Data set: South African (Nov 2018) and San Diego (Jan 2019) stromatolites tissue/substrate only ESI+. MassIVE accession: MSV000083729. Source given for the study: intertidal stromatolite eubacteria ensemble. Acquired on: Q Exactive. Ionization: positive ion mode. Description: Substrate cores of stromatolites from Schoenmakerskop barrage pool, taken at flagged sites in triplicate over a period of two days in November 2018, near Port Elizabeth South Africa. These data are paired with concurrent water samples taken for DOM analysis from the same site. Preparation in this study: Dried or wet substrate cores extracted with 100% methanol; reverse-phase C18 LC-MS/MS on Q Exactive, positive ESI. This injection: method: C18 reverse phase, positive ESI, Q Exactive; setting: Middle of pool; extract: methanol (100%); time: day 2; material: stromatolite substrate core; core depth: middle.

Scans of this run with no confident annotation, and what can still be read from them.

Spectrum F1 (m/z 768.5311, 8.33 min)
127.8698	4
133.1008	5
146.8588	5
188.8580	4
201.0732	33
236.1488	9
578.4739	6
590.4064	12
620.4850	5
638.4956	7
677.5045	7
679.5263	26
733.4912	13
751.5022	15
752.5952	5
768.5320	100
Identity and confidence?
Neutral losses: NH3 to 751.5022. Small ions: 133.1008 C10H13+.

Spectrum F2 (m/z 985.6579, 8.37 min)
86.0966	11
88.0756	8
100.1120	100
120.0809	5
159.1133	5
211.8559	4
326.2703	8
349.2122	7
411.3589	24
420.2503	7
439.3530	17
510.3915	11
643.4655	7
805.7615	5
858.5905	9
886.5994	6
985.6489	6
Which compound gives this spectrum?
[M+H]+ of C53H88N6O11; a weak lead is CCCCCCCCCCC1OC(=O)C(CC(C)C)N(C)C(=O)C(C(C)C)NC(=O)C(Cc2ccccc2)NC(=O)C(C(C)CC)OC(=O)C(C(C)OC)NC(=O)C(C)NC(=O)C(CC(C)C)NC1=O or something close to it. Likely class: Peptidomimetics. (p = 0.51).
Peaks:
86.0966 C5H12N+
88.0756 C4H10NO+
100.1120 C6H14N+
120.0809 C8H10N+
159.1133 C7H15N2O2+
326.2703 C19H36NO3+
411.3589 C24H47N2O3+
985.6489 C53H89N6O11+ precursor
Possible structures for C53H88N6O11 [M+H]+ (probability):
CCCCCCCCCCC1OC(=O)C(CC(C)C)N(C)C(=O)C(C(C)C)NC(=O)C(Cc2ccccc2)NC(=O)C(C(C)CC)OC(=O)C(C(C)OC)NC(=O)C(C)NC(=O)C(CC(C)C)NC1=O, p=19%
something else, p=81%

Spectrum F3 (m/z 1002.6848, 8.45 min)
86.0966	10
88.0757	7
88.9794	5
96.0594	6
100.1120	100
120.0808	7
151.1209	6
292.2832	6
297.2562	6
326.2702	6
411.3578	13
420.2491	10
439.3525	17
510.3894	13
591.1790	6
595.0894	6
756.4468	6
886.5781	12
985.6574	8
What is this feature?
Ion formula probably C53H92N7O11+. Another ion of the same compound would help confirm this. (p = 0.88).
Peaks:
86.0966 C5H12N+
88.0757 C4H10NO+
100.1120 C6H14N+
120.0808 C8H10N+
297.2562 C22H33+
326.2702 C19H36NO3+
411.3578 C24H47N2O3+
756.4468 C35H62N7O11+
985.6574 C53H89N6O11+ loss of NH3

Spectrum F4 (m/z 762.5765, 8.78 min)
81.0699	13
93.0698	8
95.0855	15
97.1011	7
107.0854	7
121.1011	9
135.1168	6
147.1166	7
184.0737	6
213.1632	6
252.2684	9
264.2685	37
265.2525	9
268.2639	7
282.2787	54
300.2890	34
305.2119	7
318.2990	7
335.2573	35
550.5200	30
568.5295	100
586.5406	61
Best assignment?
Ion formula probably C41H80NO11+. (p = 0.54).
Peaks:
81.0699 C6H9+
93.0698 C7H9+
95.0855 C7H11+
97.1011 C7H13+
107.0854 C8H11+
135.1168 C10H15+
147.1166 C11H15+
213.1632 C16H21+
252.2684 C17H34N+
264.2685 C18H34N+
265.2525 C18H33O+
268.2639 C17H34NO+
282.2787 C18H36NO+
300.2890 C18H38NO2+
305.2119 C19H29O3+
318.2990 C18H40NO3+
335.2573 C21H35O3+
550.5200 C35H68NO3+
568.5295 C35H70NO4+
586.5406 C35H72NO5+

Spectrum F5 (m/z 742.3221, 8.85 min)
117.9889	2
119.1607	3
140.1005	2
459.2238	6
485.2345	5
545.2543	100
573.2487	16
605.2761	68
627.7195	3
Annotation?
Candidate ion formulas, none certain: C42H48NO11+ 0.45; C30H52N3O18+ 0.13.

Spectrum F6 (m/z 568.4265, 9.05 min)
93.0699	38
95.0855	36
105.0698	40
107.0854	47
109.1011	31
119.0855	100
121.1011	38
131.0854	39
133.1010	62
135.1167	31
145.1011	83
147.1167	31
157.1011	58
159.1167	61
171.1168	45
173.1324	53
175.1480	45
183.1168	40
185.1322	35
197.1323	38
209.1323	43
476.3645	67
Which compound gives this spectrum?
Small ions: 173.1324 C13H17+, 171.1168 C13H15+, 159.1167 C12H15+, 157.1011 C12H13+, 147.1167 C11H15+, 145.1011 C11H13+, 135.1167 C10H15+, 133.1010 C10H13+, 131.0854 C10H11+, 119.0855 C9H11+, 109.1011 C8H13+, 107.0854 C8H11+, 105.0698 C8H9+, 95.0855 C7H11+, 93.0699 C7H9+. Candidate ion formulas, none certain: C38H54N3O+ 0.17.

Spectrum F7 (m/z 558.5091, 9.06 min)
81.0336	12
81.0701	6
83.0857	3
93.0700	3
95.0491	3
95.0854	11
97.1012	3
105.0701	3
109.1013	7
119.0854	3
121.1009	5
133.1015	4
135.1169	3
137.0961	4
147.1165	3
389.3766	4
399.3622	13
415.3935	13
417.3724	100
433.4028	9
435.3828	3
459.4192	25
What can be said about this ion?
Ion formula probably C33H68NO5+. This scan alone may not settle the call. Much of the strong signal is not assigned to this ion.

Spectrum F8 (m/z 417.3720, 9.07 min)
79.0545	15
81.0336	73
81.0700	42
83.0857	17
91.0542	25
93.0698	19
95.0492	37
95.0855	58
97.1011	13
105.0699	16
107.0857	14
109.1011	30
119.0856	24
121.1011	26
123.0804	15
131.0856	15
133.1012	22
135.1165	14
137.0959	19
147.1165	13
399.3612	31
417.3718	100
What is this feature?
Ion formula probably C28H49O2+. (p = 0.51).
Peaks:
79.0545 C6H7+
81.0336 C5H5O+
81.0700 C6H9+
83.0857 C6H11+
91.0542 C7H7+
93.0698 C7H9+
95.0492 C6H7O+
95.0855 C7H11+
97.1011 C7H13+
105.0699 C8H9+
107.0857 C8H11+
109.1011 C8H13+
119.0856 C9H11+
123.0804 C8H11O+
131.0856 C10H11+
133.1012 C10H13+
135.1165 C10H15+
137.0959 C9H13O+
147.1165 C11H15+
399.3612 C28H47O+ loss of H2O
417.3718 C28H49O2+ precursor

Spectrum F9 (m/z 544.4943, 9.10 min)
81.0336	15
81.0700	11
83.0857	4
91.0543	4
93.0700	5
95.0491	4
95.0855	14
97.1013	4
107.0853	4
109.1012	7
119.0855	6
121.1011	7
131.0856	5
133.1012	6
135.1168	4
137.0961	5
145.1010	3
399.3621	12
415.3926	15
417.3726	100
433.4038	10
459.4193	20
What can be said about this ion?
Ion C32H66NO5+, likely [M+NH4]+ of C32H62O5; structure open. Much of the strong signal is not assigned to this ion.

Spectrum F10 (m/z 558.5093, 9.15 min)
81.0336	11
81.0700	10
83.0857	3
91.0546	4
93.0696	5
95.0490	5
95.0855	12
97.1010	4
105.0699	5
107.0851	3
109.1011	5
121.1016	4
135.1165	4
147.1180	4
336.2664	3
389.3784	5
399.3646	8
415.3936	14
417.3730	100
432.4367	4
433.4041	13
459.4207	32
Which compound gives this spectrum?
Composition C33H68NO5+; not identified further. This scan alone may not settle the call. Much of the strong signal is not assigned to this ion.

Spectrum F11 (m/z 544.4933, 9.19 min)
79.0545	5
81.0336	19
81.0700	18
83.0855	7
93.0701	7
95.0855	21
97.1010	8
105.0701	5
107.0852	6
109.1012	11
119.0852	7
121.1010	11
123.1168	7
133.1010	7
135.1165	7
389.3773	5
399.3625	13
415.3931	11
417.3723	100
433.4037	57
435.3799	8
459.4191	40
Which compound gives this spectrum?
Ion C32H66NO5+, likely [M+NH4]+ of C32H62O5; structure open. (p = 0.81).
Peaks:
79.0545 C6H7+
81.0336 C5H5O+
81.0700 C6H9+
83.0855 C6H11+
93.0701 C7H9+
95.0855 C7H11+
97.1010 C7H13+
105.0701 C8H9+
107.0852 C8H11+
109.1012 C8H13+
119.0852 C9H11+
123.1168 C9H15+
133.1010 C10H13+
135.1165 C10H15+
415.3931 C29H51O+
433.4037 C29H53O2+
459.4191 C31H55O2+ loss of CH11NO3

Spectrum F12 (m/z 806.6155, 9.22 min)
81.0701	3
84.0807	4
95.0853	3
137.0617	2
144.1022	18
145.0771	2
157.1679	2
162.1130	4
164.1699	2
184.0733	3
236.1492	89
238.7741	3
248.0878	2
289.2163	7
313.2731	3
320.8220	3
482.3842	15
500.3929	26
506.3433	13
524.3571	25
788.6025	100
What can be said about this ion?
Neutral losses: H2O to 788.6025. Small ions: 144.1022 C7H14NO2+.

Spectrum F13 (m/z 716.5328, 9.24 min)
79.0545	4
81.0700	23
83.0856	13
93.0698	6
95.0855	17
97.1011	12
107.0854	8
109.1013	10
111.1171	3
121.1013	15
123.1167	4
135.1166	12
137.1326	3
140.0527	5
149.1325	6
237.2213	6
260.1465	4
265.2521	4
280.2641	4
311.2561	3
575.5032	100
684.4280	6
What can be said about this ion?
Small ions: 149.1325 C11H17+, 135.1166 C10H15+, 109.1013 C8H13+, 107.0854 C8H11+, 97.1011 C7H13+, 95.0855 C7H11+, 93.0698 C7H9+, 83.0856 C6H11+, 81.0700 C6H9+. Candidate ion formulas, none certain: C39H74NO10+ 0.23.

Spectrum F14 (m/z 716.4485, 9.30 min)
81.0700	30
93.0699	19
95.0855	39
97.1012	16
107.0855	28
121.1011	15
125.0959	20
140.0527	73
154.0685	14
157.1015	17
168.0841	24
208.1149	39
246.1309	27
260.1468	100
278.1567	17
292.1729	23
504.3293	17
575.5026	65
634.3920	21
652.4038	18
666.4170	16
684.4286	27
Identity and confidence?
Small ions: 157.1015 C12H13+, 125.0959 C8H13O+, 107.0855 C8H11+, 97.1012 C7H13+, 95.0855 C7H11+, 93.0699 C7H9+, 81.0700 C6H9+.

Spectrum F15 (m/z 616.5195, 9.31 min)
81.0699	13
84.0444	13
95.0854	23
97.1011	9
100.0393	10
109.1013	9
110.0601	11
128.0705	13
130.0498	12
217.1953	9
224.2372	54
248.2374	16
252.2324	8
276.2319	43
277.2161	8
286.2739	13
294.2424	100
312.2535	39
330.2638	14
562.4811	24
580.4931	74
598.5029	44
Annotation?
Small ions: 130.0498 C5H8NO3+, 128.0705 C6H10NO2+, 110.0601 C6H8NO+, 109.1013 C8H13+, 100.0393 C4H6NO2+, 97.1011 C7H13+, 95.0854 C7H11+, 84.0444 C4H6NO+, 81.0699 C6H9+.

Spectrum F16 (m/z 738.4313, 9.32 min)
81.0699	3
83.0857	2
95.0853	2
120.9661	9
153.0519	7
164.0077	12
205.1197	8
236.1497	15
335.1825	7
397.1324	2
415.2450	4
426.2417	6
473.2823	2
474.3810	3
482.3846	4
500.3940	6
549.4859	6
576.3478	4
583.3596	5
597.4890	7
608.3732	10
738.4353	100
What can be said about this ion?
Small ions: 95.0853 C7H11+, 83.0857 C6H11+, 81.0699 C6H9+.

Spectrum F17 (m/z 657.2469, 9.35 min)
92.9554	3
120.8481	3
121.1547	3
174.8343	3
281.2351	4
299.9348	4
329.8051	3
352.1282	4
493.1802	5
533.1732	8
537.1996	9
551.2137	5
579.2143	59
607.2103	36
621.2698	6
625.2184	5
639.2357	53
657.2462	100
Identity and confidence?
Neutral losses: H2O to 639.2357, HCl to 621.2698.

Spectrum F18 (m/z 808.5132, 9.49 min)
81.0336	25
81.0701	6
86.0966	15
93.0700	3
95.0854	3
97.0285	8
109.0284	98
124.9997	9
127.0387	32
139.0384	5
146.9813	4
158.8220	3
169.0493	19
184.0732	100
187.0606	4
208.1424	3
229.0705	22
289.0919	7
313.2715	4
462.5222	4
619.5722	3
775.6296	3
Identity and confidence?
Ion formula probably C44H75NO10P+. (p = 0.66).
Peaks:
81.0336 C5H5O+
81.0701 C6H9+
86.0966 C5H12N+
97.0285 C5H5O2+
109.0284 C6H5O2+
124.9997 C2H6O4P+
127.0387 C6H7O3+
139.0384 C7H7O3+
169.0493 C8H9O4+
184.0732 C5H15NO4P+
187.0606 C8H11O5+
229.0705 C10H13O6+

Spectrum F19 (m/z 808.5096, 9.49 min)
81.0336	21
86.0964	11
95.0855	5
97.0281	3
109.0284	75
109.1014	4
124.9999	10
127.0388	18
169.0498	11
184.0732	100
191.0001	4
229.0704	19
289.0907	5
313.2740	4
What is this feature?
Ion formula probably C44H75NO10P+. (p = 0.66).
Peaks:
81.0336 C5H5O+
86.0964 C5H12N+
95.0855 C7H11+
109.0284 C6H5O2+
109.1014 C8H13+
124.9999 C2H6O4P+
127.0388 C6H7O3+
169.0498 C8H9O4+
184.0732 C5H15NO4P+
229.0704 C10H13O6+

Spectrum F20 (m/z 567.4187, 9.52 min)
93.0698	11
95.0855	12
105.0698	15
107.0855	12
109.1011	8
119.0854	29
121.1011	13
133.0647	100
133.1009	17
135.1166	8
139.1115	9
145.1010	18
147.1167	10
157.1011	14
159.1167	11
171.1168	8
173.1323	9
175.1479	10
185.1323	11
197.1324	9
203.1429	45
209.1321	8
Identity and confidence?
[M+H]+ of C40H54O2; a weak lead is 4'-hydroxyechinenone, CC(C=CC=C(C)C=CC1=C(C)C(=O)CCC1(C)C)=CC=CC=C(C)C=CC=C(C)C=CC1=C(C)C(O)CCC1(C)C or something close to it. (p = 0.51).
Peaks:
93.0698 C7H9+
95.0855 C7H11+
105.0698 C8H9+
107.0855 C8H11+
109.1011 C8H13+
119.0854 C9H11+
133.0647 C9H9O+
133.1009 C10H13+
135.1166 C10H15+
139.1115 C9H15O+
145.1010 C11H13+
147.1167 C11H15+
157.1011 C12H13+
159.1167 C12H15+
171.1168 C13H15+
173.1323 C13H17+
175.1479 C13H19+
185.1323 C14H17+
197.1324 C15H17+
203.1429 C14H19O+
209.1321 C16H17+
Possible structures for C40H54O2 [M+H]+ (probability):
3'-Hydroxyechinenone, CC(C=CC=C(C)C=CC1=C(C)CC(O)CC1(C)C)=CC=CC=C(C)C=CC=C(C)C=CC1=C(C)C(=O)CCC1(C)C, p=17%
4'-hydroxyechinenone, CC(C=CC=C(C)C=CC1=C(C)C(=O)CCC1(C)C)=CC=CC=C(C)C=CC=C(C)C=CC1=C(C)C(O)CCC1(C)C, p=10%
CC(C=CC=C(C)C=CC1=C(C)C(=O)CCC1(C)C)=CC=CC=C(C)C=CC=C(C)C=CC1=C(C)CCC(O)C1(C)C, p=4%
something else, p=69%

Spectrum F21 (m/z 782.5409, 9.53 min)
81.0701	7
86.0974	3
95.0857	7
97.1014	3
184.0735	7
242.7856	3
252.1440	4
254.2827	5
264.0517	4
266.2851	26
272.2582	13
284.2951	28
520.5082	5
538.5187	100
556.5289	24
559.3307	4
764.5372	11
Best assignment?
Small ions: 95.0857 C7H11+, 81.0701 C6H9+.

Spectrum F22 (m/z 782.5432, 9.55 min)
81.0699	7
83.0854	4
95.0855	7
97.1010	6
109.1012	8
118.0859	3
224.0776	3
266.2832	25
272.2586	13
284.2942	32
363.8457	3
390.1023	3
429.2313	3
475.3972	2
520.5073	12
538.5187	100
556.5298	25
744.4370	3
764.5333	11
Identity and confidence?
Neutral losses: H2O to 764.5333. Small ions: 109.1012 C8H13+, 97.1010 C7H13+, 95.0855 C7H11+, 81.0699 C6H9+.
